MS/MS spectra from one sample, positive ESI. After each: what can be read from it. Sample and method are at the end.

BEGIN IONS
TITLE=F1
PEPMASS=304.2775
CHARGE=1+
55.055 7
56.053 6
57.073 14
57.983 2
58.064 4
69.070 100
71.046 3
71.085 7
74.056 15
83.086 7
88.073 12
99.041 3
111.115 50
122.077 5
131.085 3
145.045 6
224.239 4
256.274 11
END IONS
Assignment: Low-mass fragments fit 83.086 C6H11+, 71.085 C5H11+, 69.070 C5H9+, 55.055 C4H7+. It comes off at 1658 s.

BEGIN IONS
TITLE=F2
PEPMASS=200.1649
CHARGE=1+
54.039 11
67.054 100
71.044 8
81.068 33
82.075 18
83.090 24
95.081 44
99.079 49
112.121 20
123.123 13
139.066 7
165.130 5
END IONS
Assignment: Composition C11H22NO2+; not identified further. Much of the strong signal is not assigned to this ion. It comes off at 1653 s.

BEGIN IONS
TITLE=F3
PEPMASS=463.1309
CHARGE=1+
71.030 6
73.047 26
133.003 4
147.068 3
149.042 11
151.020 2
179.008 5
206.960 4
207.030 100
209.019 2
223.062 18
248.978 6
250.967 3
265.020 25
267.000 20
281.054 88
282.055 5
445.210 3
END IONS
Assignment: Likely siloxane background ion. It comes off at 1675 s.

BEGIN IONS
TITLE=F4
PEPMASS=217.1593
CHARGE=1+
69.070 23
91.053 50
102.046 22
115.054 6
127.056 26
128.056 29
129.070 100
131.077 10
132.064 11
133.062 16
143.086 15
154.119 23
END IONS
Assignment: Fragments: 129.070 C10H9+, 115.054 C9H7+, 69.070 C5H9+. C15H21O+; most likely C15H20O as [M+H]+. No structure assigned. It comes off at 1652 s.

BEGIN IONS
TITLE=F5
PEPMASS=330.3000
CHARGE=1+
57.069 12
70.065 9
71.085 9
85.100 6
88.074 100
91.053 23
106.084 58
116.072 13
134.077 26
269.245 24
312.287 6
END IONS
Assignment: Composition C19H40NO3+; not identified further. A better scan would help confirm this. Much of the strong signal is not assigned to this ion. It comes off at 1626 s.

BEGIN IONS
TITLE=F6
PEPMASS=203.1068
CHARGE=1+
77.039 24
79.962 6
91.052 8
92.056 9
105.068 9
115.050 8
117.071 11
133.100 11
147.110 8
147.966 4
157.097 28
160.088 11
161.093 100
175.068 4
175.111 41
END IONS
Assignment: Fragment formulas: 175.111 C12H15O+, 133.100 C10H13+, 77.039 C6H5+. Composition C13H15O2+; not identified further. Much of the strong signal is not assigned to this ion. It comes off at 1611 s.

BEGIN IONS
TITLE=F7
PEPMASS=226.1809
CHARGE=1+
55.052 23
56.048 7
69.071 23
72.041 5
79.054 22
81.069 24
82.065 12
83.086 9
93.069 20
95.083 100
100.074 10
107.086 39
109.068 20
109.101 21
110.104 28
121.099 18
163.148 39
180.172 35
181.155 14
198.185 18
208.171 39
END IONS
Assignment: Composition C13H24NO2+; not identified further. A better scan would help confirm this. It comes off at 1608 s.

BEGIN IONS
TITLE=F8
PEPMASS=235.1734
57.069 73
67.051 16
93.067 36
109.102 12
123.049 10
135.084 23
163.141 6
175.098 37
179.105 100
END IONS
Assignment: Low-mass fragments fit 57.069 C4H9+. It comes off at 1600 s.

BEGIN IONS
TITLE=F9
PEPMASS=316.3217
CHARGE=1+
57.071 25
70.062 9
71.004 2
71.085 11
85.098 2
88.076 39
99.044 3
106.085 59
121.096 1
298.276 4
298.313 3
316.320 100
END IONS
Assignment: Tentative composition C19H42NO2+. A better scan would help confirm this. It comes off at 1589 s.

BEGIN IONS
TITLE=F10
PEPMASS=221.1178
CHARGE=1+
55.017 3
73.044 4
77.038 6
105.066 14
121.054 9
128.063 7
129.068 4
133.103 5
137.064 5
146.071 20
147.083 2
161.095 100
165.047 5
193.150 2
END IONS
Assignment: Composition C13H17O3+; not identified further. A better scan would help confirm this. It comes off at 1617 s.

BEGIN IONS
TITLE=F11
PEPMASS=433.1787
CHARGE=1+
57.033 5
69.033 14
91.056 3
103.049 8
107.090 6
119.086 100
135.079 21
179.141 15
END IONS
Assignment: Low-mass fragments fit 103.049 C3H7N2O2+, 57.033 C3H5O+. It comes off at 1616 s.

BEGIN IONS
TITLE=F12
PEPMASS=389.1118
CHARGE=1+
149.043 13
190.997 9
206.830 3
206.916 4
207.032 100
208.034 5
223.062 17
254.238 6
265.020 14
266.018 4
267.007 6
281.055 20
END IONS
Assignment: Likely siloxane background ion. It comes off at 1633 s.

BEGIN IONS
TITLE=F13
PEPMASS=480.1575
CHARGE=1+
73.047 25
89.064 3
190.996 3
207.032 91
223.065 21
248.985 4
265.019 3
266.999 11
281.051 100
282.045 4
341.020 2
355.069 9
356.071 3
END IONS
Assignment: Likely siloxane background ion. It comes off at 1674 s.

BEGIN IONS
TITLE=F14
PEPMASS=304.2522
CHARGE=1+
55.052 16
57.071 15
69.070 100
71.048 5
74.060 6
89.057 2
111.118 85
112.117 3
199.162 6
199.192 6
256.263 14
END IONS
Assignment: Low-mass fragments fit 74.060 C3H8NO+, 69.070 C5H9+, 57.071 C4H9+. It comes off at 1671 s.

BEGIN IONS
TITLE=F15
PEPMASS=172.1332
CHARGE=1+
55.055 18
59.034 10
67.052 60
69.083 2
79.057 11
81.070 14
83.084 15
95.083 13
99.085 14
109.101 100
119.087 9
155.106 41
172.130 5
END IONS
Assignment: Composition C9H18NO2+; not identified further. A better scan would help confirm this. It comes off at 1659 s.

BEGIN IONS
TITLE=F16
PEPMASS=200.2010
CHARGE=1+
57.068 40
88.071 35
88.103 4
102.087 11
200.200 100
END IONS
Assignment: Composition C12H26NO+; not identified further. It comes off at 1587 s.

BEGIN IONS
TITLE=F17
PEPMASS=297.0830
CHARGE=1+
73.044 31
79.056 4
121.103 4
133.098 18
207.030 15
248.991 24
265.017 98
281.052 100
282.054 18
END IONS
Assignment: Likely siloxane background ion. It comes off at 1680 s.

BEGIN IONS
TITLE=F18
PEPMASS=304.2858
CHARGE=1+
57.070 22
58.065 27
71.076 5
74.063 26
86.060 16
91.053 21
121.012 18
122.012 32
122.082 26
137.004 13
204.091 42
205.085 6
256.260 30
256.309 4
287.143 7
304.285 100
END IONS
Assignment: Composition C17H38NO3+; not identified further. A better scan would help confirm this. It comes off at 1627 s.

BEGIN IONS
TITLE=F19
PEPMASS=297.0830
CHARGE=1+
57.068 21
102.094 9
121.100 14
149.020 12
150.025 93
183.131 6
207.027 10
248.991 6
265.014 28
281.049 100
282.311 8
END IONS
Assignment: Likely siloxane background ion. A better scan would help confirm this. It comes off at 1630 s.

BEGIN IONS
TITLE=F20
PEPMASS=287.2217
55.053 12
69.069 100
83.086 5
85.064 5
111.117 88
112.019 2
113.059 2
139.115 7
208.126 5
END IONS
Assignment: Peaks explained: 111.117 C8H15+, 85.064 C5H9O+, 83.086 C6H11+, 69.069 C5H9+. [M+H]+ of C16H30O4, probably 2,2,4-Trimethyl-1,3-pentadienol diisobutyrate, CC(C)C(=O)OCC(C)(C)C(OC(=O)C(C)C)C(C)C. It comes off at 1664 s.
Ranked candidates for C16H30O4 [M+H]+: 84% 2,2,4-Trimethyl-1,3-pentadienol diisobutyrate, CC(C)C(=O)OCC(C)(C)C(OC(=O)C(C)C)C(C)C; 16% something else

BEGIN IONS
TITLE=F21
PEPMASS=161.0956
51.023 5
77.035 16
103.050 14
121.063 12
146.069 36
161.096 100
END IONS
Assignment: Tentative composition C11H13O+. A better scan would help confirm this. It comes off at 1618 s.

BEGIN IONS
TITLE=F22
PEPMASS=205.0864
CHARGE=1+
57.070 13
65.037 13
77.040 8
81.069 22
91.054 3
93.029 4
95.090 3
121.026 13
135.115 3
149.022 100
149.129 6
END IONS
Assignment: Composition C12H13O3+; not identified further. It comes off at 1640 s.

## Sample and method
Organism or sample type: Vibrio cholerae
MS platform: 6530A Q-TOF LC/MS
Preparation in this study: Cells washed with PBS, extracted with methanol:acetonitrile:ethyl acetate (1:1:1) by sonication, resuspended in water:acetonitrile 80:20. Nano-LC C18 with Q-TOF 6530 in positive mode, data-dependent MS2.
Medium: Lysogeny Broth
Strain: O1 El Tor A1552 smooth variant
Data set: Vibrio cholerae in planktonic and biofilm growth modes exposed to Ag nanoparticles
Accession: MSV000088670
